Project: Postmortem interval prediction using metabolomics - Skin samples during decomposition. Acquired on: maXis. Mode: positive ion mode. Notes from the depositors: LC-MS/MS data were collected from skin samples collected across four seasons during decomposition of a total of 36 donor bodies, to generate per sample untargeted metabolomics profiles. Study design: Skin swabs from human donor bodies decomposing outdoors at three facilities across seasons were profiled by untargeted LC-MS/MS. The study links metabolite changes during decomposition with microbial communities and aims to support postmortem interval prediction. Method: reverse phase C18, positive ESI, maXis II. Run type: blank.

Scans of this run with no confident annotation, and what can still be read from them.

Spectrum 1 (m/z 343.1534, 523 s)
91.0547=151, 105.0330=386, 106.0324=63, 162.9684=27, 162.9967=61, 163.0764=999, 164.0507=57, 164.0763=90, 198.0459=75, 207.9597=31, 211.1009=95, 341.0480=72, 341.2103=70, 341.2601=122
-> [M+H]+ of C20H22O5, probably Di(propylene glycol) dibenzoate, CC(COCC(C)OC(=O)c1ccccc1)OC(=O)c1ccccc1. Class: Benzene and substituted derivatives. Estimated probability 0.72.
Possible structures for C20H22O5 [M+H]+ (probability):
Di(propylene glycol) dibenzoate, CC(COCC(C)OC(=O)c1ccccc1)OC(=O)c1ccccc1 0.72
3-(3-benzoyloxypropoxy)propyl benzoate, O=C(OCCCOCCCOC(=O)c1ccccc1)c1ccccc1 0.12
2-(2-benzoyloxypropoxy)propyl benzoate, CC(COC(=O)c1ccccc1)OCC(C)OC(=O)c1ccccc1 0.11
other 0.05
Peak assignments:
91.0547 C7H7+
105.0330 C7H5O+ benzoyl
163.0764 C10H11O2+

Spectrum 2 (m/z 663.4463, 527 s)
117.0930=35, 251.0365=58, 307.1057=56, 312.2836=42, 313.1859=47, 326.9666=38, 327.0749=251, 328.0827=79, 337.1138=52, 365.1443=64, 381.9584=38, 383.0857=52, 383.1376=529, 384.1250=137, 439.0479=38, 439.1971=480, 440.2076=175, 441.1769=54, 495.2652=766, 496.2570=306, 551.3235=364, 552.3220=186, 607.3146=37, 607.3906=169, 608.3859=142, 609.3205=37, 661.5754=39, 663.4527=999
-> C42H64O4P+; most likely C42H63O4P as [M+H]+. No structure assigned. This scan alone may not settle the call. Estimated probability 0.73.
Possible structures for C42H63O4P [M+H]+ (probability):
Tris(2,4-di-tert-butylphenyl)phosphate, CC(C)(C)c1ccc(OP(=O)(Oc2ccc(C(C)(C)C)cc2C(C)(C)C)Oc2ccc(C(C)(C)C)cc2C(C)(C)C)c(C(C)(C)C)c1 0.35
tris(2,6-ditert-butylphenyl) phosphate, CC(C)(C)c1cccc(C(C)(C)C)c1OP(=O)(Oc1c(C(C)(C)C)cccc1C(C)(C)C)Oc1c(C(C)(C)C)cccc1C(C)(C)C 0.04
other 0.61
Peak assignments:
327.0749 C18H16O4P+
383.1376 C22H24O4P+
495.2652 C30H40O4P+
551.3235 C34H48O4P+
607.3906 C38H56O4P+ (loss of C4H8)
663.4527 C42H64O4P+ (precursor)

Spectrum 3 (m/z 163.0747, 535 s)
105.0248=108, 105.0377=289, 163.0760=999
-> Composition C10H11O2+; not identified further. This scan alone may not settle the call.

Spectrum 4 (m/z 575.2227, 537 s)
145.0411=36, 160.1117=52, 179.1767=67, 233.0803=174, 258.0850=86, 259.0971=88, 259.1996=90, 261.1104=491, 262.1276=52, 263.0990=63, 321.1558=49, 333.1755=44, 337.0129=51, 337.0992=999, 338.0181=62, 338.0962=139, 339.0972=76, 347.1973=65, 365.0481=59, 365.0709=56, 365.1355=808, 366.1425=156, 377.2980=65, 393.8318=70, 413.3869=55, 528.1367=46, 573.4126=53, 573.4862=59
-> C31H36NaO9+; most likely C31H36O9 as [M+Na]+. No structure assigned. Estimated probability 0.75.
Peak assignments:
321.1558 C14H25O8+
339.0972 C21H16NaO3+

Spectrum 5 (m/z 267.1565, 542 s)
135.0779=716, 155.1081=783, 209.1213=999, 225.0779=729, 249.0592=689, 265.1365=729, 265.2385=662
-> Best ion formula, uncertain: C13H24NaO4+. This scan alone may not settle the call.

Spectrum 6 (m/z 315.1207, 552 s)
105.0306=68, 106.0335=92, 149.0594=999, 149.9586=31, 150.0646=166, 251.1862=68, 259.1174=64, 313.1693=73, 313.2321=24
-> [M+H]+ of C18H18O5, probably Diethylene glycol dibenzoate, O=C(OCCOCCOC(=O)c1ccccc1)c1ccccc1. This scan alone may not settle the call. Estimated probability 0.87.
Possible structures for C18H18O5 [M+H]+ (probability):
Diethylene glycol dibenzoate, O=C(OCCOCCOC(=O)c1ccccc1)c1ccccc1 0.87
other 0.13
Peak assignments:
149.0594 C9H9O2+

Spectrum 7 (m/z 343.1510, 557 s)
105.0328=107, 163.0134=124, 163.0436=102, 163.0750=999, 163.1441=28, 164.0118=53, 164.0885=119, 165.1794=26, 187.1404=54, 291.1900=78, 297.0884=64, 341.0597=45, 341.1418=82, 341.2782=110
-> [M+H]+ of C20H22O5, probably Di(propylene glycol) dibenzoate, CC(COCC(C)OC(=O)c1ccccc1)OC(=O)c1ccccc1. Estimated probability 0.81.
Possible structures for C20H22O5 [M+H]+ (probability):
Di(propylene glycol) dibenzoate, CC(COCC(C)OC(=O)c1ccccc1)OC(=O)c1ccccc1 0.81
other 0.19
Peak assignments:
105.0328 C7H5O+ benzoyl
163.0750 C10H11O2+

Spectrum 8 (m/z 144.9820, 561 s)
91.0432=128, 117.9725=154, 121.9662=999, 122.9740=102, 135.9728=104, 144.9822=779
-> Best ion formula, uncertain: C5H2N2NaS+. Much of the strong signal is not assigned to this ion.

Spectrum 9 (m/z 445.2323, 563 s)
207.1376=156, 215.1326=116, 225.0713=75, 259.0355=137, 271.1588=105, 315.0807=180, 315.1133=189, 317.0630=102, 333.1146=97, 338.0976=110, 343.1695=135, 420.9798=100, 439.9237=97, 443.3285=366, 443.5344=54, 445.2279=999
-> Best ion formula, uncertain: C20H39NaO7P+. This scan alone may not settle the call.

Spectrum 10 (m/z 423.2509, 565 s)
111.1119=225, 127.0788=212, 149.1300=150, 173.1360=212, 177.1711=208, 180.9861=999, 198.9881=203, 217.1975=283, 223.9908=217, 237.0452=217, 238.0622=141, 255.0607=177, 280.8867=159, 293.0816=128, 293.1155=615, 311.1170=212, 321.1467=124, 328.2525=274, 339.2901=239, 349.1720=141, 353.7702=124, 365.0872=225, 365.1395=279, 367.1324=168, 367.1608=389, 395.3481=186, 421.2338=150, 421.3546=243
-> Best ion formula, uncertain: C20H40O7P+. Much of the strong signal is not assigned to this ion.

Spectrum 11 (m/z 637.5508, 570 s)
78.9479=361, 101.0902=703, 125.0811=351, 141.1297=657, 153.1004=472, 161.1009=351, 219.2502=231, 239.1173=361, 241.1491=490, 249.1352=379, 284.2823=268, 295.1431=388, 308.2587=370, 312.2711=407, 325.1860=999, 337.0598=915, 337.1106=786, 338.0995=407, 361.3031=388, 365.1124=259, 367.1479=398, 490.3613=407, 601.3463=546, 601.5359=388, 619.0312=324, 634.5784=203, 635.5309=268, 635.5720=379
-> Best ion formula, uncertain: C38H73N2O5+. Another ion of the same compound would help confirm this.

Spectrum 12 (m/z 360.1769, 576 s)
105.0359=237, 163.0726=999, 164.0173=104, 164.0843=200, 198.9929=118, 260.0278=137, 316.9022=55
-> Best ion formula, uncertain: C20H26NO5+. This scan alone may not settle the call. Much of the strong signal is not assigned to this ion.

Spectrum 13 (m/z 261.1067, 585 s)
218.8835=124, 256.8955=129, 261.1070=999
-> Composition C13H18NaO4+; not identified further. Another ion of the same compound would help confirm this.

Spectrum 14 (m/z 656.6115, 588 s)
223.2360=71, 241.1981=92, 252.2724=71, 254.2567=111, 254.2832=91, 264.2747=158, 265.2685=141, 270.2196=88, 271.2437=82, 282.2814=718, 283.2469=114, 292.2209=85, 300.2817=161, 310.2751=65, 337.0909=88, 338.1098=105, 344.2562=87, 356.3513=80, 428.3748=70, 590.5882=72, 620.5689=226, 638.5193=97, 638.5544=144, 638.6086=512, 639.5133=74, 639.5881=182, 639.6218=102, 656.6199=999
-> A weak lead: Cer 40:0;O4, C40H81NO5, [M+H]+. Estimated probability 0.58.
Peak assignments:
254.2832 C17H36N+
271.2437 C20H31+
282.2814 C18H36NO+
310.2751 C19H36NO2+
356.3513 C22H46NO2+
428.3748 C25H50NO4+
590.5882 C39H76NO2+ (loss of CH6O3)
638.6086 C40H80NO4+ (loss of H2O)
639.5881 C40H79O5+ (loss of NH3)
656.6199 C40H82NO5+ (precursor)

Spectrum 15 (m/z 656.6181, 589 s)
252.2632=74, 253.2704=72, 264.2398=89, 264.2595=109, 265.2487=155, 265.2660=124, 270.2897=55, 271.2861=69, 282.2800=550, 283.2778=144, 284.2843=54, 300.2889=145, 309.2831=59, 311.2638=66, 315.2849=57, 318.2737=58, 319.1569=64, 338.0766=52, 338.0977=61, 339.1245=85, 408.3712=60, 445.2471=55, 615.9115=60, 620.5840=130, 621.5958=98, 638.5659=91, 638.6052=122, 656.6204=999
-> Best ion formula, uncertain: C40H82NO5+.

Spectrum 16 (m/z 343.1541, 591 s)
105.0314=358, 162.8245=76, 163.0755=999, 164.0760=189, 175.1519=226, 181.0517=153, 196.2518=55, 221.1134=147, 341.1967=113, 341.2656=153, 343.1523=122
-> Composition C20H23O5+; not identified further. This scan alone may not settle the call.

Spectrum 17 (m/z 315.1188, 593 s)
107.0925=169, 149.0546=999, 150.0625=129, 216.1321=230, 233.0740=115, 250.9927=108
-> Best ion formula, uncertain: C18H19O5+. This scan alone may not settle the call. Much of the strong signal is not assigned to this ion.

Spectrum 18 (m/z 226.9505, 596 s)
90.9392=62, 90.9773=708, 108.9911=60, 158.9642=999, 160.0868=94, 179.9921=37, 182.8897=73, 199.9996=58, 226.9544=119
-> Likely salt cluster ion: C3HO4F3Na3+. Estimated probability 0.97.

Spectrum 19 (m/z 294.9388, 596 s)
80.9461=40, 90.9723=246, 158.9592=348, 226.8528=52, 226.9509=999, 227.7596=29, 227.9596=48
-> Likely salt cluster ion: C4O4F6Na3+. Estimated probability 0.97.
